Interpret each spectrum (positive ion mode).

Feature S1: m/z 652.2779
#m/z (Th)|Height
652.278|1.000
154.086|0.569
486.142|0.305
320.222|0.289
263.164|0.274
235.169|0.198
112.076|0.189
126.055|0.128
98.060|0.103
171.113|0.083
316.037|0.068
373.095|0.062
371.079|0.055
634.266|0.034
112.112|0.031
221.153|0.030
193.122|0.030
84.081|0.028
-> Fragments with one fitting formula: 171.113 C8H15N2O2+, 154.086 C8H12NO2+, 126.055 C6H8NO2+, 112.112 C7H14N+, 112.076 C6H10NO+, 98.060 C5H8NO+. Tentative formulas, best first: C36H38N5O7+ (score 0.18, explains 100%). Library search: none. Elutes at 238 s.

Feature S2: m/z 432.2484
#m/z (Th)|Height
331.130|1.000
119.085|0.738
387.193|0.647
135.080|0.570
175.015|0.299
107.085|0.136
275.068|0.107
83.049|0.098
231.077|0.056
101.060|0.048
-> Fragments with one fitting formula: 135.080 C9H11O+, 119.085 C9H11+, 107.085 C8H11+, 83.049 C5H7O+. No confident formula. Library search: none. Elutes at 263 s.

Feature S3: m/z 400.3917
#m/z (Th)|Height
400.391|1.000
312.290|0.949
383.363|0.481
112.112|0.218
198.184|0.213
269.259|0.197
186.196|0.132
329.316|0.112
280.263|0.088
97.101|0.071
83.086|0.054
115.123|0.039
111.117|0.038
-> Fragments with one fitting formula: 112.112 C7H14N+, 97.101 C7H13+, 83.086 C6H11+. No confident formula. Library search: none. Elutes at 248 s.

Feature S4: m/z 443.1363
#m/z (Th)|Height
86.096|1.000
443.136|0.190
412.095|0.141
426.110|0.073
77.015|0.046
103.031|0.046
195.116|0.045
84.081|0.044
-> Neutral losses: CH5N to 412.095. Tentative formulas, best first: C22H24N2O6P+ (score 0.73, explains 71%); C23H24ClN2O5+ (score 0.21, explains 69%). Top candidate: [M+H]+ of C22H23N2O6P. If C22H24N2O6P+: assigned ions: 426.110 C22H21NO6P+, 412.095 C21H19NO6P+, 195.116 C15H15+, 86.096 C5H12N+, 84.081 C5H10N+. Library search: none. Elutes at 234 s.

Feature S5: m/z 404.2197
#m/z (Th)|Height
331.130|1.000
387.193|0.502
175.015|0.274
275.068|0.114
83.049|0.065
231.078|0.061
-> Reads as metal adduct ion. Elutes at 263 s.

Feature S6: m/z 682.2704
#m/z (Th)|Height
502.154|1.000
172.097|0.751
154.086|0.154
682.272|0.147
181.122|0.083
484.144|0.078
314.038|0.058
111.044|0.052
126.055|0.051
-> Fragments with one fitting formula: 172.097 C8H14NO3+, 154.086 C8H12NO2+, 126.055 C6H8NO2+, 111.044 C6H7O2+. No confident formula. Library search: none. Elutes at 227 s.

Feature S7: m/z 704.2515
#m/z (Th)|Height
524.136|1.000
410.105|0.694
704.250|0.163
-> No confident formula. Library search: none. Elutes at 225 s.

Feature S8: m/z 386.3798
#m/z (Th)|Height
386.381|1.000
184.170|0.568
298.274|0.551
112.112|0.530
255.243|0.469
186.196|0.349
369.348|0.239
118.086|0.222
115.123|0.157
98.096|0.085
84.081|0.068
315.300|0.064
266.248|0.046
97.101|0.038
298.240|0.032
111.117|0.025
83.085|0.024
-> Fragments with one fitting formula: 118.086 C5H12NO2+, 115.123 C6H15N2+, 112.112 C7H14N+, 98.096 C6H12N+, 97.101 C7H13+, 84.081 C5H10N+. No confident formula. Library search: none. Elutes at 236 s.

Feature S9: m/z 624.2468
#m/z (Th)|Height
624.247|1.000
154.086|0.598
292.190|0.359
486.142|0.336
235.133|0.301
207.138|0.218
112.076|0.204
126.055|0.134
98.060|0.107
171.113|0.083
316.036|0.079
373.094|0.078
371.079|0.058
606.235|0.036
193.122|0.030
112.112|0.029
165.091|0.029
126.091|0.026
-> Fragments with one fitting formula: 171.113 C8H15N2O2+, 154.086 C8H12NO2+, 126.055 C6H8NO2+, 112.076 C6H10NO+, 98.060 C5H8NO+. Tentative formulas, best first: C34H34N5O7+ (score 0.15, explains 100%). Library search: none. Elutes at 217 s.

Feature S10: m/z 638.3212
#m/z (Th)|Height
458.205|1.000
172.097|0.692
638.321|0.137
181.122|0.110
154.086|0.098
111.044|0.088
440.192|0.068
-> Fragments with one fitting formula: 172.097 C8H14NO3+, 154.086 C8H12NO2+, 111.044 C6H7O2+. Tentative formulas, best first: C29H54NO10P2+ (score 0.16, explains 93%). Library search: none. Elutes at 223 s.

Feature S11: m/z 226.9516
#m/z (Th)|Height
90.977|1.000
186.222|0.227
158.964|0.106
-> Reads as inorganic or metal-containing ion. Elutes at 246 s.

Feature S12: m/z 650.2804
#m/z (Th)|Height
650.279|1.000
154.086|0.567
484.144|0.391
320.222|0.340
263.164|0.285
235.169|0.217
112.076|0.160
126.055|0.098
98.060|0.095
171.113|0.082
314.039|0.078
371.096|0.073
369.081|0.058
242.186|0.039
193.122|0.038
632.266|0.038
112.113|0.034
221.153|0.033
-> Fragments with one fitting formula: 171.113 C8H15N2O2+, 154.086 C8H12NO2+, 126.055 C6H8NO2+, 112.113 C7H14N+, 112.076 C6H10NO+, 98.060 C5H8NO+. No confident formula. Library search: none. Elutes at 241 s.

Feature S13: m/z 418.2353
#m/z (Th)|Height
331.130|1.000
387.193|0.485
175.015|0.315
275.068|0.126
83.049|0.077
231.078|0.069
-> Neutral losses: CH5N to 387.193. Tentative formulas, best first: C20H37NO6P+ (score 0.75, explains 97%). Top candidate: [M+H]+ of C20H36NO6P. If C20H37NO6P+: fragment formulas: 387.193 C19H32O6P+, 331.130 C15H24O6P+, 275.068 C11H16O6P+, 231.078 C10H16O4P+, 175.015 C6H8O4P+, 83.049 C5H7O+. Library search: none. Elutes at 262 s.

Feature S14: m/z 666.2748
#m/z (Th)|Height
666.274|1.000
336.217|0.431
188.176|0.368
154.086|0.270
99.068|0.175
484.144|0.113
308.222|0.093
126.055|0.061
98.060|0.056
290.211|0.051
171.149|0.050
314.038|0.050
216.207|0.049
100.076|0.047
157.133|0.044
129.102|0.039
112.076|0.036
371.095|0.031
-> Fragments with one fitting formula: 171.149 C9H19N2O+, 157.133 C8H17N2O+, 154.086 C8H12NO2+, 129.102 C6H13N2O+, 126.055 C6H8NO2+, 112.076 C6H10NO+, 100.076 C5H10NO+, 98.060 C5H8NO+. No confident formula. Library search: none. Elutes at 232 s.

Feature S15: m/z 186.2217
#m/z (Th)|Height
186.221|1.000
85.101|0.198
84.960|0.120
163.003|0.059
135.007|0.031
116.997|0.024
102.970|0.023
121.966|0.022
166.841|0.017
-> The ion is C12H28N+. Elutes at 245 s.

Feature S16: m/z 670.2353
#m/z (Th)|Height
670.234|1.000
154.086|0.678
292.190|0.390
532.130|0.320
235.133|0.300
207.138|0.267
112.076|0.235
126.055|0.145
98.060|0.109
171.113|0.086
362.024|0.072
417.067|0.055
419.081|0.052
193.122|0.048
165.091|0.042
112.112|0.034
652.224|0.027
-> Fragments with one fitting formula: 171.113 C8H15N2O2+, 165.091 C10H13O2+, 154.086 C8H12NO2+, 126.055 C6H8NO2+, 112.112 C7H14N+, 112.076 C6H10NO+, 98.060 C5H8NO+. Tentative formulas, best first: C43H32N3O5+ (score 0.17, explains 100%). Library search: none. Elutes at 221 s.

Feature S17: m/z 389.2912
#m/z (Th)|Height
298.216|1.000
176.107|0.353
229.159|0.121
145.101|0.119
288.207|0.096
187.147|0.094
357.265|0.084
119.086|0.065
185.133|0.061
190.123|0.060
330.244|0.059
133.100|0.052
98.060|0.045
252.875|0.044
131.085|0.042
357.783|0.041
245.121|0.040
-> Fragments with one fitting formula: 145.101 C11H13+, 119.086 C9H11+. Tentative formulas, best first: C22H37N4O2+ (score 0.37, explains 71%). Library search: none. Elutes at 248 s.

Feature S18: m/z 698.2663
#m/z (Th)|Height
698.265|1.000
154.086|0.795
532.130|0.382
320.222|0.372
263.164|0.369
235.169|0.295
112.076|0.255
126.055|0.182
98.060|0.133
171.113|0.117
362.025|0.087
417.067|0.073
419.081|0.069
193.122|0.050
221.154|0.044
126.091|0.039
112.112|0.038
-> Tentative formulas, best first: C32H44NO16+ (score 0.89, explains 93%). If C32H44NO16+: main product ions: 532.130 C21H26NO15+, 419.081 C16H19O13+, 417.067 C16H17O13+, 320.222 C19H30NO3+, 263.164 C16H23O3+, 235.169 C15H23O2+, 221.154 C14H21O2+, 193.122 C12H17O2+, 154.086 C8H12NO2+. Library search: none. Elutes at 242 s.

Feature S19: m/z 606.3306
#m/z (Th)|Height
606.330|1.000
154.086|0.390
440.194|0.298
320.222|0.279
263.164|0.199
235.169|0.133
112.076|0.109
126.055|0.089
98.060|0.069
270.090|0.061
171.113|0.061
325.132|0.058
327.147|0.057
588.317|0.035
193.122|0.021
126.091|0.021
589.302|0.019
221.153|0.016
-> Fragments with one fitting formula: 171.113 C8H15N2O2+, 154.086 C8H12NO2+, 126.091 C7H12NO+, 126.055 C6H8NO2+, 112.076 C6H10NO+, 98.060 C5H8NO+. Tentative formulas, best first: C31H49N3O7P+ (score 0.10, explains 97%). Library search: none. Elutes at 237 s.

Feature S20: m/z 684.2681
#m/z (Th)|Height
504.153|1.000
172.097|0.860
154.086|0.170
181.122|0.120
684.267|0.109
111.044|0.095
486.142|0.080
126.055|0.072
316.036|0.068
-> Fragments with one fitting formula: 172.097 C8H14NO3+, 154.086 C8H12NO2+, 126.055 C6H8NO2+, 111.044 C6H7O2+. No confident formula. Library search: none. Elutes at 225 s.

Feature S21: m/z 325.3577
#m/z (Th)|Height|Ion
280.300|1.000|C19H38N+ (loss of C2H7N)
308.331|0.691|C21H42N+ (loss of NH3)
325.358|0.465|precursor
83.086|0.068|C6H11+
-> [M+H]+ of C21H44N2; a weak lead is N-Oleyl-1,3-propanediamine, CCCCCCCCC=CCCCCCCCCNCCCN or something close to it. Class: Organonitrogen compounds. Elutes at 234 s.
Possible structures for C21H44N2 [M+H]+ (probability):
  62% N-Oleyl-1,3-propanediamine, CCCCCCCCC=CCCCCCCCCNCCCN
  38% not listed

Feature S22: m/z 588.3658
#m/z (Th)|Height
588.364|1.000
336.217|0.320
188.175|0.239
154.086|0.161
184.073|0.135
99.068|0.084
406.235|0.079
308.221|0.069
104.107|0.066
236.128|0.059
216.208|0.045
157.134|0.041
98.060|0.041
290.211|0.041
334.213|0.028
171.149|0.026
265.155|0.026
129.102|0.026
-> Fragments with one fitting formula: 171.149 C9H19N2O+, 157.134 C8H17N2O+, 154.086 C8H12NO2+, 104.107 C5H14NO+, 98.060 C5H8NO+. Commonly read as 104.107 (choline), though other structures fit. Tentative formulas, best first: C32H50N3O7+ (score 0.09, explains 92%). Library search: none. Elutes at 223 s.

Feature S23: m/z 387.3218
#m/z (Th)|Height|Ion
115.087|1.000|C5H11N2O+
369.312|0.123|C21H41N2O3+ (loss of H2O)
116.071|0.102|C5H10NO2+
351.300|0.100|C21H39N2O2+ (loss of 2 H2O)
387.321|0.088|precursor
-> [M+H]+ of C21H42N2O4; a weak lead is 3-hydroxyhexadecanoyl ornithine, CCCCCCCCCCCCCC(O)CC(=O)NC(CCCN)C(=O)O or something close to it. Elutes at 258 s.
Possible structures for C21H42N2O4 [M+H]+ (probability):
  55% 3-hydroxyhexadecanoyl ornithine, CCCCCCCCCCCCCC(O)CC(=O)NC(CCCN)C(=O)O
  45% not listed

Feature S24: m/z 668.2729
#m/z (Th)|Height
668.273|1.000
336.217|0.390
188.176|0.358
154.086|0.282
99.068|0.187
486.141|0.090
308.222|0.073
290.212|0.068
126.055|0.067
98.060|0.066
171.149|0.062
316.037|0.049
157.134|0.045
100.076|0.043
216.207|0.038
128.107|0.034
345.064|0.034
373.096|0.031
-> Fragments with one fitting formula: 171.149 C9H19N2O+, 157.134 C8H17N2O+, 154.086 C8H12NO2+, 128.107 C7H14NO+, 126.055 C6H8NO2+, 100.076 C5H10NO+, 98.060 C5H8NO+. Tentative formulas, best first: C23H46N3O19+ (score 0.12, explains 100%). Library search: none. Elutes at 230 s.

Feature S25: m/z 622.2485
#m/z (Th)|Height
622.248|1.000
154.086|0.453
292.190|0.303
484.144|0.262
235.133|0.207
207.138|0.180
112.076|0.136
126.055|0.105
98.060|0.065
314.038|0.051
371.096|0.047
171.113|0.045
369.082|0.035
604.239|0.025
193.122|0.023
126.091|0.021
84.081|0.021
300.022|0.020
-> Fragments with one fitting formula: 171.113 C8H15N2O2+, 154.086 C8H12NO2+, 126.055 C6H8NO2+, 112.076 C6H10NO+, 98.060 C5H8NO+. No confident formula. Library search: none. Elutes at 220 s.

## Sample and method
Species: Tunicata
Instrument: 6545 Q-TOF LC/MS
Preparation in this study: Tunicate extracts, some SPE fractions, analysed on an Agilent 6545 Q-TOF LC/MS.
Method: Agilent 6545 Q-TOF LC/MS
Material: tunicate
Project: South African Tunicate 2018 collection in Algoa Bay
